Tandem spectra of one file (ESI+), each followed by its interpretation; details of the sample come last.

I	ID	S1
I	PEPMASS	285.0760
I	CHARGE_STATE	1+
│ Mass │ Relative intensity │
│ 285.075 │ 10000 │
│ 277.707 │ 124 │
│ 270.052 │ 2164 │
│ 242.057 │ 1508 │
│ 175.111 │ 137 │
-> C16H13O5+; most likely C16H12O5 as [M+H]+. No structure assigned. tR 10.9 min.
Assigned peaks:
- 242.057 C14H10O4+•
- 270.052 C15H10O5+•
- 285.075 C16H13O5+ precursor
Structure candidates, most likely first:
- Genkwanin, COc1cc(O)c2c(=O)cc(-c3ccc(O)cc3)oc2c1 as [M+H]+ (0.27)
- 2-(3-hydroxy-4-methoxyphenyl)chromenylium-5,7-diol, COc1ccc(-c2ccc3c(O)cc(O)cc3[o+]2)cc1O as [M]+ (0.08)
- Obtusifolin, COc1c(O)c(C)cc2c1C(=O)c1c(O)cccc1C2=O as [M+H]+ (0.07)
- Acacetin, COc1ccc(-c2cc(=O)c3c(O)cc(O)cc3o2)cc1 as [M+H]+ (0.06)
- something else (0.52)

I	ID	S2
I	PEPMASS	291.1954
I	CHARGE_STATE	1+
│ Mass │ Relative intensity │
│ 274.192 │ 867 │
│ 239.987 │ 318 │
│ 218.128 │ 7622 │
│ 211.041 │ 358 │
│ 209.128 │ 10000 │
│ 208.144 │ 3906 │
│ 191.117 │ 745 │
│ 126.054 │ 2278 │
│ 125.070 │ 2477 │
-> Formula: undetermined. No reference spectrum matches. tR 11.0 min.

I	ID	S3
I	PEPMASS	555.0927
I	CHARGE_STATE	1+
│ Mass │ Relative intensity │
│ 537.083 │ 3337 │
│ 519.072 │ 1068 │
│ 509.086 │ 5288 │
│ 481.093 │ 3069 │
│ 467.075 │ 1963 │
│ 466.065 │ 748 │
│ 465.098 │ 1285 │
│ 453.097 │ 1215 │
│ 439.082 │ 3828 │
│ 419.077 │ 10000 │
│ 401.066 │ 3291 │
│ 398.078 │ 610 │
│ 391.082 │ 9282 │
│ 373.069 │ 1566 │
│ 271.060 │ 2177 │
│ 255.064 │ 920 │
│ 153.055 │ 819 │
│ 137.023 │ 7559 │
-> C30H19O11+; most likely C30H18O11 as [M+H]+. No structure assigned. tR 11.0 min.

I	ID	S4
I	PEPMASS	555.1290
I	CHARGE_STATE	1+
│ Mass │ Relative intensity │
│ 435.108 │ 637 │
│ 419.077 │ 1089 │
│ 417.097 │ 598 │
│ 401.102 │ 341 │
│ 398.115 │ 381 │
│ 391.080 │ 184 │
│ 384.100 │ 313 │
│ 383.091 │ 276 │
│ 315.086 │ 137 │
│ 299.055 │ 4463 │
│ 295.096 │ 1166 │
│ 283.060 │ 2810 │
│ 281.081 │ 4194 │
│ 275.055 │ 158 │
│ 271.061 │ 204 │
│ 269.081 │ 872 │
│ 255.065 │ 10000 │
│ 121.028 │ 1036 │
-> Best ion formula, uncertain: C31H23O10+. Another ion of the same compound would help confirm this. tR 10.9 min.
Assigned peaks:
- 121.028 C7H5O2+
- 255.065 C15H11O4+
- 269.081 C16H13O4+
- 281.081 C17H13O4+
- 283.060 C16H11O5+
- 295.096 C18H15O4+
- 299.055 C16H11O6+
- 417.097 C24H17O7+

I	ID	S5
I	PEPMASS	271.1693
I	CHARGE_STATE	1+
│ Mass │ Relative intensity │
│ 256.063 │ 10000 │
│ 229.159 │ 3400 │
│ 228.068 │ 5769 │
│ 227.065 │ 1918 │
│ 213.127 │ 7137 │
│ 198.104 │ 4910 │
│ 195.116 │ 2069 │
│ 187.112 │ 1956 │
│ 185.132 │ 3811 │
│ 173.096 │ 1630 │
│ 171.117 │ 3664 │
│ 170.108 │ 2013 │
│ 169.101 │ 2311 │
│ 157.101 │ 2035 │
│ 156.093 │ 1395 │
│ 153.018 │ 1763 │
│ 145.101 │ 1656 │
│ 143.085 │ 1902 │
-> Best ion formula, uncertain: C18H23O2+. tR 10.9 min.
Assigned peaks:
- 143.085 C11H11+
- 145.101 C11H13+
- 156.093 C12H12+•
- 157.101 C12H13+
- 169.101 C13H13+
- 170.108 C13H14+•
- 171.117 C13H15+
- 173.096 C12H13O+ (C6H10O lost)
- 185.132 C14H17+ (C4H6O2 lost)
- 187.112 C13H15O+ (C5H8O lost)
- 195.116 C15H15+ (C3H8O2 lost)
- 198.104 C14H14O+•
- 213.127 C15H17O+ (C3H6O lost)
- 229.159 C16H21O+ (C2H2O lost)

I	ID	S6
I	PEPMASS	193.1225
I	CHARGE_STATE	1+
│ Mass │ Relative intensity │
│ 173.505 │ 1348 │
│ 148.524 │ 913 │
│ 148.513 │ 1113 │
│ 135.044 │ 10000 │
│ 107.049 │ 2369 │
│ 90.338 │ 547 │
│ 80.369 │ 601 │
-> C12H17O2+; most likely C12H16O2 as [M+H]+. No structure assigned. tR 10.9 min.
Assigned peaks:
- 107.049 C7H7O+ (C5H10O lost)
- 135.044 C8H7O2+ (C4H10 lost)

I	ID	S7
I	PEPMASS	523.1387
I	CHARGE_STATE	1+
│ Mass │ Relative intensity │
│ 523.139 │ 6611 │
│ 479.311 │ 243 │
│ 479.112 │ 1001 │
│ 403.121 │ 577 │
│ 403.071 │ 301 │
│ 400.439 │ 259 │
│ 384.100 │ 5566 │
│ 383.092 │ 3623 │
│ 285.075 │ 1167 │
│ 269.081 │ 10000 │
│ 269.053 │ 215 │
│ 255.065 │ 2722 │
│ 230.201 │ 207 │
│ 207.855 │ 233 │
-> Best ion formula, uncertain: C31H23O8+. tR 11.0 min.
Assigned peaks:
- 255.065 C15H11O4+
- 269.081 C16H13O4+
- 285.075 C16H13O5+
- 479.112 C29H19O7+ (C2H4O lost)
- 523.139 C31H23O8+ precursor

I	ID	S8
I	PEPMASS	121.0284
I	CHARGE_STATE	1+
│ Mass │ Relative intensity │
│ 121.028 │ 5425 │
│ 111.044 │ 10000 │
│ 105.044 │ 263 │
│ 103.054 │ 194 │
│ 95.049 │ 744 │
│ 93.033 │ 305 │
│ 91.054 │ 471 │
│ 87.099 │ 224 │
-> The ion is C7H5O2+. tR 11.0 min.

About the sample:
Mass spectrometer: Orbitrap Fusion
Preparation in this study: Roots ground under dry ice, methanol-chloroform-water extraction, polar phase concentrated 5x; Acquity HSS T3 UPLC, water/acetonitrile with formic acid, Orbitrap Fusion, positive ESI, data-dependent HCD MS2.
Sample: run type: pooled QC; method: HSS T3 reversed-phase LC, positive ESI, Orbitrap Fusion
Data set: Sorghum Root Metabolomics
Tags: Sorghum, root, plant
MassIVE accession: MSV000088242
